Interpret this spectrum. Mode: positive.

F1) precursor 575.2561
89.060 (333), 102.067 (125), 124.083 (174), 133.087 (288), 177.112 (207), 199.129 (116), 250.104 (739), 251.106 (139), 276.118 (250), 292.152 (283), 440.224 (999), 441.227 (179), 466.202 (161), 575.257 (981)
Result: Likely para-Hydroxyatorvastatin, CC(C)c1c(C(=O)Nc2ccc(O)cc2)c(-c2ccccc2)c(-c2ccc(F)cc2)n1CCC(O)CC(O)CC(=O)O or a close isomer (C33H35FN2O6, [M+H]+). Likely class: Pyrroles. (p = 0.87). Elutes at 4.4 min.
Peaks: m/z 575.257 precursor | m/z 276.118 C19H15FN+
Chance of each structure for C33H35FN2O6 [M+H]+: para-Hydroxyatorvastatin, CC(C)c1c(C(=O)Nc2ccc(O)cc2)c(-c2ccccc2)c(-c2ccc(F)cc2)n1CCC(O)CC(O)CC(=O)O (13%) | ortho-Hydroxyatorvastatin, CC(C)c1c(C(=O)Nc2ccccc2O)c(-c2ccccc2)c(-c2ccc(F)cc2)n1CCC(O)CC(O)CC(=O)O (11%) | CC(C)c1c(C(=O)Nc2cccc(O)c2)c(-c2ccccc2)c(-c2ccc(F)cc2)n1CCC(O)CC(O)CC(=O)O (3%) | not listed (73%)

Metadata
Source: Homo sapiens
Acquired on: maXis impact HD
Extract: 90% ethanol-water
Material: stool (fecal swab)
Method: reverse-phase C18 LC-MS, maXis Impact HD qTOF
Project: American Gut Phase 1 - Metabolomics
Tags: human, stool, fecal, metabolome
